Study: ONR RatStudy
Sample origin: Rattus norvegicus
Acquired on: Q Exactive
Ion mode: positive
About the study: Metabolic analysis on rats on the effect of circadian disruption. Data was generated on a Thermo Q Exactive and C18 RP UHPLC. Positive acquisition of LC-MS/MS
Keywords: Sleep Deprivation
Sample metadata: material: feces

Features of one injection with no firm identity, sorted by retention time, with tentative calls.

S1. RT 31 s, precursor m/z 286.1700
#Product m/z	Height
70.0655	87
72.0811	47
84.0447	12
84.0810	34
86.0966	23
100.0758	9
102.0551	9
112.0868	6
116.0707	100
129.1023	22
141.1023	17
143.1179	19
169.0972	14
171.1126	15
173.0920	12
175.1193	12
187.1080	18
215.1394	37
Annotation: Low-mass fragments fit 86.0966 C5H12N+, 84.0810 C5H10N+, 84.0447 C4H6NO+, 72.0811 C4H10N+, 70.0655 C4H8N+. Often a marker: 86.0966 (leucine or isoleucine immonium), 84.0810 (lysine or pipecolate immonium), 70.0655 (proline immonium); isomers are possible.

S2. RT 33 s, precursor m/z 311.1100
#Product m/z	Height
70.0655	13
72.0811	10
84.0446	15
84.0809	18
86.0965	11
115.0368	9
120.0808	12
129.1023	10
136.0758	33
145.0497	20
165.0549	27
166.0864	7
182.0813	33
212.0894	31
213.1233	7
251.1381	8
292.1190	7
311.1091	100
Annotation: Low-mass fragments fit 120.0808 C8H10N+, 86.0965 C5H12N+, 84.0809 C5H10N+, 84.0446 C4H6NO+, 72.0811 C4H10N+, 70.0655 C4H8N+. Often a marker: 120.0808 (phenylalanine immonium), 86.0965 (leucine or isoleucine immonium), 84.0809 (lysine or pipecolate immonium); isomers are possible.

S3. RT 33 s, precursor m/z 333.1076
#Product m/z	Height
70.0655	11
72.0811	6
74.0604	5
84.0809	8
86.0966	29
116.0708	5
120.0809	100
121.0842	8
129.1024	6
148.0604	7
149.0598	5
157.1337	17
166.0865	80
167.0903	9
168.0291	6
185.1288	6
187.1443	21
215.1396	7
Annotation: Low-mass fragments fit 120.0809 C8H10N+, 86.0966 C5H12N+, 84.0809 C5H10N+, 72.0811 C4H10N+, 70.0655 C4H8N+. Often a marker: 120.0809 (phenylalanine immonium), 86.0966 (leucine or isoleucine immonium); isomers are possible.

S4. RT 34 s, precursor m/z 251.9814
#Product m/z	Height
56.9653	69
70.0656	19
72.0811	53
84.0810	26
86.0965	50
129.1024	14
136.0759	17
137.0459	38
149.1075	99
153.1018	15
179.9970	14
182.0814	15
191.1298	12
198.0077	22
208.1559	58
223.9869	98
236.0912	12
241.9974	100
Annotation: Losses from the precursor: CO to 223.9869.

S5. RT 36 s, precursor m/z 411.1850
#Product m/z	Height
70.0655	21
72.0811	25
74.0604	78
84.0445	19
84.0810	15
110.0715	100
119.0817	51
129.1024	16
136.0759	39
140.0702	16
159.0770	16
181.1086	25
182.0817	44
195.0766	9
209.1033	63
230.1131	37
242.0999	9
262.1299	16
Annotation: Low-mass fragments fit 84.0810 C5H10N+, 84.0445 C4H6NO+, 74.0604 C3H8NO+, 72.0811 C4H10N+, 70.0655 C4H8N+. Often a marker: 84.0810 (lysine or pipecolate immonium), 84.0445 (glutamate or glutamine fragment), 70.0655 (proline immonium); isomers are possible. Formula candidates: C18H27N4O7+ (score 0.09, explains 100%).

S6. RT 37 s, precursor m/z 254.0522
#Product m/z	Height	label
70.0655	13	C4H8N+
84.0810	22	C5H10N+
101.0599	14	C5H9O2+
115.0392	27	C5H7O3+
123.0918	35
129.1022	11
136.0759	16	C8H10NO+
143.0342	12	C6H7O4+
146.9935	26	C5H7OS2+
153.1024	29
172.9727	38	C6H5O2S2+ loss of C2H11NO2
175.0060	26	C6H7O4S+ loss of C2H9NS
190.9833	100	C6H7O3S2+ loss of C2H9NO
195.1130	34
209.1288	37
213.9227	15
237.0251	24	C8H13O4S2+ loss of NH3
254.0515	21	C8H16NO4S2+ precursor
Annotation: Best ion formula, uncertain: C8H16NO4S2+. Estimated probability 0.53.

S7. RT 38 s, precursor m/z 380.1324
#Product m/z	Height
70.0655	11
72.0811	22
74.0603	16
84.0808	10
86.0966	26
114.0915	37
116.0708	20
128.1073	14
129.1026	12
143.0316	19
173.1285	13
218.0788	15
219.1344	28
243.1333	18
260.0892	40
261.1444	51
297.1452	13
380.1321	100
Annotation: Losses from the precursor: C6H10O5 to 218.0788. Low-mass fragments fit 116.0708 C5H10NO2+, 86.0966 C5H12N+, 84.0808 C5H10N+, 74.0603 C3H8NO+, 72.0811 C4H10N+, 70.0655 C4H8N+. Often a marker: 86.0966 (leucine or isoleucine immonium), 84.0808 (lysine or pipecolate immonium), 70.0655 (proline immonium); isomers are possible.

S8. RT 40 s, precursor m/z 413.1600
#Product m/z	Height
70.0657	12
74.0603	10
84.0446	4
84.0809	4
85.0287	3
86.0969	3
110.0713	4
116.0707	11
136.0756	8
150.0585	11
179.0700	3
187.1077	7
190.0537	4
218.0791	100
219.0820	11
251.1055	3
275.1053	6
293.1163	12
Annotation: Low-mass fragments fit 116.0707 C5H10NO2+, 74.0603 C3H8NO+, 70.0657 C4H8N+.

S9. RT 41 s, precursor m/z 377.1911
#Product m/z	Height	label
56.0501	41	C3H6N+
70.0655	49	C4H8N+
72.0812	43	C4H10N+
84.0810	47	C5H10N+
86.0967	36	C5H12N+
104.0529	44
116.0708	56	C5H10NO2+
129.1027	43	C6H13N2O+
136.0759	35	C8H10NO+
139.0843	45
183.0333	21
196.0965	36	C10H14NO3+
215.1389	39	C10H19N2O3+
216.1226	83	C10H18NO4+
293.1508	89	C15H21N2O4+ loss of CH8O4
341.1708	100	C16H25N2O6+ loss of 2 H2O
359.1809	40	C16H27N2O7+ loss of H2O
377.1879	30	C16H29N2O8+ precursor
Annotation: Likely formula C16H28N2O8 ([M+H]+, ion C16H29N2O8+). Estimated probability 0.71.

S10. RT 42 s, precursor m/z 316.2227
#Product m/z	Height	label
70.0655	37	C4H8N+
72.0812	32	C4H10N+
75.0556	19	C2H7N2O+
84.0809	36	C5H10N+
86.0966	57	C5H12N+
116.0706	20	C5H10NO2+
128.1071	86	C7H14NO+
129.1024	24	C6H13N2O+
130.0863	12	C6H12NO2+
141.0656	13	C6H9N2O2+
149.0598	38	C9H9O2+
158.0812	31	C7H12NO3+
158.0929	17	C6H12N3O2+
169.0609	14	C7H9N2O3+
186.0874	24	C7H12N3O3+
203.1028	12	C8H15N2O4+
245.0812	17
316.2232	100	C15H30N3O4+ precursor
Annotation: Likely formula C15H29N3O4 ([M+H]+, ion C15H30N3O4+). Estimated probability 0.85.
Structure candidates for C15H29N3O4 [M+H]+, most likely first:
- 0.10 CCCC(=O)NCCCNCCCCNC(=O)CCC(=O)O (in silico)
- 0.05 CC(C)C(=O)NCCCNCCCCNC(=O)CCC(=O)O (in silico)
- 0.85 not listed

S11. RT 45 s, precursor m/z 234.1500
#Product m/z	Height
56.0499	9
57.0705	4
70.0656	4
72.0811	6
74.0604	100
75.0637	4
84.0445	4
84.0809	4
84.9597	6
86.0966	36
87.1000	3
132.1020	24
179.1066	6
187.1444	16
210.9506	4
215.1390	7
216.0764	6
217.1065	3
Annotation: Low-mass fragments fit 86.0966 C5H12N+, 74.0604 C3H8NO+, 72.0811 C4H10N+, 56.0499 C3H6N+. Often a marker: 86.0966 (leucine or isoleucine immonium); isomers are possible. Formula candidates: C14H20NO2+ (score 0.31, explains 62%).

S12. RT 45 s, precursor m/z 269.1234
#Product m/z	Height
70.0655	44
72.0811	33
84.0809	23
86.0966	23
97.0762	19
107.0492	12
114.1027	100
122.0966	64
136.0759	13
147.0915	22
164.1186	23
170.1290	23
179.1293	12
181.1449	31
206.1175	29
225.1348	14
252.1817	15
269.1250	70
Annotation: Losses from the precursor: CO2 to 225.1348. Low-mass fragments fit 97.0762 C5H9N2+, 86.0966 C5H12N+, 84.0809 C5H10N+, 72.0811 C4H10N+, 70.0655 C4H8N+. Often a marker: 86.0966 (leucine or isoleucine immonium), 84.0809 (lysine or pipecolate immonium), 70.0655 (proline immonium); isomers are possible. Formula candidates: C11H17N4O4+ (score 0.09, explains 96%).

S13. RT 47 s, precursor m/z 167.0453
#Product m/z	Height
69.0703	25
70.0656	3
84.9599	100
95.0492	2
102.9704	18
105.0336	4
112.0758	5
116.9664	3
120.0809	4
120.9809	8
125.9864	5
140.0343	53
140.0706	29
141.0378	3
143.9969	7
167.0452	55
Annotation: Likely formula C7H6N2O3 ([M+H]+, ion C7H7N2O3+). Some main peaks are unassigned, so the spectrum may be mixed.

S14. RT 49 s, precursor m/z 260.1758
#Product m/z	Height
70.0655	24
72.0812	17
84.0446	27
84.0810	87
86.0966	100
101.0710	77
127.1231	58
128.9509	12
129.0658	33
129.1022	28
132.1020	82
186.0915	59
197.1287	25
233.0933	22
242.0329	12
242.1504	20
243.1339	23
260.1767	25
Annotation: Low-mass fragments fit 127.1231 C7H15N2+, 101.0710 C4H9N2O+, 86.0966 C5H12N+, 84.0810 C5H10N+, 84.0446 C4H6NO+, 72.0812 C4H10N+, 70.0655 C4H8N+. Often a marker: 86.0966 (leucine or isoleucine immonium), 84.0810 (lysine or pipecolate immonium), 84.0446 (glutamate or glutamine fragment); isomers are possible.

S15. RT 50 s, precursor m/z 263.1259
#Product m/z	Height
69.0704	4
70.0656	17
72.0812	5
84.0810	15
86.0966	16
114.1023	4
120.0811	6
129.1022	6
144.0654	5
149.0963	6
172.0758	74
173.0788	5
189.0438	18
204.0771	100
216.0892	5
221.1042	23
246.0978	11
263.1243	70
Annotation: Low-mass fragments fit 120.0811 C8H10N+, 86.0966 C5H12N+, 84.0810 C5H10N+, 72.0812 C4H10N+, 70.0656 C4H8N+. Often a marker: 86.0966 (leucine or isoleucine immonium), 84.0810 (lysine or pipecolate immonium), 70.0656 (proline immonium); isomers are possible.

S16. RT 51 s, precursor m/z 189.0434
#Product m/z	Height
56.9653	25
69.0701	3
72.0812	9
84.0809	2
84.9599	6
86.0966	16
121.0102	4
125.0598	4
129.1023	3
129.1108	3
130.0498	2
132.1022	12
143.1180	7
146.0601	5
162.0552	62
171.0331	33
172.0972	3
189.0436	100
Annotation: Losses from the precursor: H2O to 171.0331. Low-mass fragments fit 72.0812 C4H10N+.

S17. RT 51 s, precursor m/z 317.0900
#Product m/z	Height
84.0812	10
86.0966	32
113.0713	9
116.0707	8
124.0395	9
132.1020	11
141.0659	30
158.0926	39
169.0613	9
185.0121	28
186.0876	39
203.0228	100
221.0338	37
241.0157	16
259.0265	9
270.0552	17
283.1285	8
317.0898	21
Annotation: Low-mass fragments fit 141.0659 C6H9N2O2+, 116.0707 C5H10NO2+, 113.0713 C5H9N2O+, 86.0966 C5H12N+, 84.0812 C5H10N+. Often a marker: 86.0966 (leucine or isoleucine immonium); isomers are possible. Formula candidates: C11H17N4O5S+ (score 0.20, explains 94%).

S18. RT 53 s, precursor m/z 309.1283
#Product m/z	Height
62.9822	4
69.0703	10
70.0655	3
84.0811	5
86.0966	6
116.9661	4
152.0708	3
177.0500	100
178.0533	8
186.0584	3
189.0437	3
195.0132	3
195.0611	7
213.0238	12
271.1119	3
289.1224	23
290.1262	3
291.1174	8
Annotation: Losses from the precursor: HF to 289.1224. Low-mass fragments fit 86.0966 C5H12N+, 69.0703 C5H9+.

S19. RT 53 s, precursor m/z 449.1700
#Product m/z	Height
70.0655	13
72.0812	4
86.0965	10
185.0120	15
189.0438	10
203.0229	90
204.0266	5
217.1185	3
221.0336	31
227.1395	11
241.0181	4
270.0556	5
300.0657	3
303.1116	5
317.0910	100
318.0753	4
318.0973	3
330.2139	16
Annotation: Low-mass fragments fit 86.0965 C5H12N+, 70.0655 C4H8N+.

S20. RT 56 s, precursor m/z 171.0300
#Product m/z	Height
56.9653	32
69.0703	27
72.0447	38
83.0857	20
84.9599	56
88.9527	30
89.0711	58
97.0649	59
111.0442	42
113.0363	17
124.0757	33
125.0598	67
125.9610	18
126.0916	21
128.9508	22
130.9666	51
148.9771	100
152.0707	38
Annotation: No confident match or formula.

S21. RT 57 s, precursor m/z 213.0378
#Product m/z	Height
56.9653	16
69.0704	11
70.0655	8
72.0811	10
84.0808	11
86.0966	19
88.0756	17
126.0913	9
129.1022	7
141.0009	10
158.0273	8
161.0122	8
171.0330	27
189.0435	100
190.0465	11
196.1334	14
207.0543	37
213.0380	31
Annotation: No confident match or formula.

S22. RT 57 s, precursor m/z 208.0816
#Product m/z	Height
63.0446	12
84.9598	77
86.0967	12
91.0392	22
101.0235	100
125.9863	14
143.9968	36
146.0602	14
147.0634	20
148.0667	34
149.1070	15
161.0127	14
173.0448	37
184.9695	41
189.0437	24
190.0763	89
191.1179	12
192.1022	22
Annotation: Best ion formula, uncertain: C7H14NO6+. Some main peaks are unassigned, so the spectrum may be mixed.

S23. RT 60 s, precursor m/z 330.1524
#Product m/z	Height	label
70.0655	7	C4H8N+
74.0603	4	C3H8NO+
86.0966	11	C5H12N+
89.0711	7
116.0707	6	C5H10NO2+
129.1023	5
132.1020	6	C6H14NO2+
143.0317	24	C4H8NaO4+
155.0818	4
168.0997	9	C7H15NNaO2+
183.0766	5
186.1245	5
200.1032	8
210.1102	48	C9H17NNaO3+
211.1135	5
240.1208	5	C10H19NNaO4+ loss of C3H6O3
294.1308	4
330.1522	100	C13H25NNaO7+ precursor
Annotation: Best ion formula, uncertain: C13H25NNaO7+. Estimated probability 0.55.

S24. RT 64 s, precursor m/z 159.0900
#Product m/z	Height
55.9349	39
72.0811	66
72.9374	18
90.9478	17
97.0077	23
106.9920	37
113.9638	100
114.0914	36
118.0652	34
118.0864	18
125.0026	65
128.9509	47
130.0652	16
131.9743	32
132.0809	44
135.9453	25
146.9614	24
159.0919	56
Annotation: Low-mass fragments fit 132.0809 C9H10N+, 130.0652 C9H8N+, 118.0864 C5H12NO2+, 118.0652 C8H8N+. Often a marker: 130.0652 (indole methylene); isomers are possible.

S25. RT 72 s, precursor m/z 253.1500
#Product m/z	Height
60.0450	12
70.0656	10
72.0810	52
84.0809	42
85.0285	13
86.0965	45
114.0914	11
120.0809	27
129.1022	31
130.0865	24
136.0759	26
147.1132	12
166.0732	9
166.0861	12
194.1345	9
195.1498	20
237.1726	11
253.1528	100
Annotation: Low-mass fragments fit 120.0809 C8H10N+, 86.0965 C5H12N+, 84.0809 C5H10N+, 72.0810 C4H10N+, 70.0656 C4H8N+, 60.0450 C2H6NO+. Often a marker: 120.0809 (phenylalanine immonium), 86.0965 (leucine or isoleucine immonium), 84.0809 (lysine or pipecolate immonium); isomers are possible.
